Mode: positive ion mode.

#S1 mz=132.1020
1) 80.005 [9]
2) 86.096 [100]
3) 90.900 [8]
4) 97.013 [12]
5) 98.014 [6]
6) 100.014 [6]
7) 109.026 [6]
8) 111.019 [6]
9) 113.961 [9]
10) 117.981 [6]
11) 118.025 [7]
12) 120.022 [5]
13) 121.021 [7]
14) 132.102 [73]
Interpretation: [M+H]+ of C6H13NO2; a weak lead is Leucine, CC(C)CC(N)C(=O)O or something close to it. Likely class: Carboxylic acids and derivatives. A better scan would help confirm this. Confidence 0.58. Elutes at 9.6 min.
Possible structures for C6H13NO2 [M+H]+ (probability): Leucine, CC(C)CC(N)C(=O)O, p=0.58; Isoleucine, CCC(C)C(N)C(=O)O, p=0.08; something else, p=0.34
Peak formulas, by exact mass: 86.096: C5H12N+ (loss of CH2O2); 132.102: C6H14NO2+ precursor

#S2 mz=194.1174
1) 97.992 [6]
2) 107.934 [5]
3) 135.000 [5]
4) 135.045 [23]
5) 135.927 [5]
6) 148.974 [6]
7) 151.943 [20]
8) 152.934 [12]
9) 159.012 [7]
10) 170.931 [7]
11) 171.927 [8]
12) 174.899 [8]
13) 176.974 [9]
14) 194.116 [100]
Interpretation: Best ion formula, uncertain: C11H16NO2+. Elutes at 9.7 min.

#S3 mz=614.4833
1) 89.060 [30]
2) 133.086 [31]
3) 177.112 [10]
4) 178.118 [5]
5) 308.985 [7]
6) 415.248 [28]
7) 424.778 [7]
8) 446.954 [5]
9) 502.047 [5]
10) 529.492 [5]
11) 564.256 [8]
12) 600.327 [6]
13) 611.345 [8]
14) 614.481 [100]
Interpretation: Best ion formula, uncertain: C31H68NO10+. Elutes at 9.8 min.

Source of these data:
Acquired on: maXis
Run details: run type: pooled QC
Dataset: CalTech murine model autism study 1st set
Tags: mouse, autism, fecal, brain, placenta, intestine
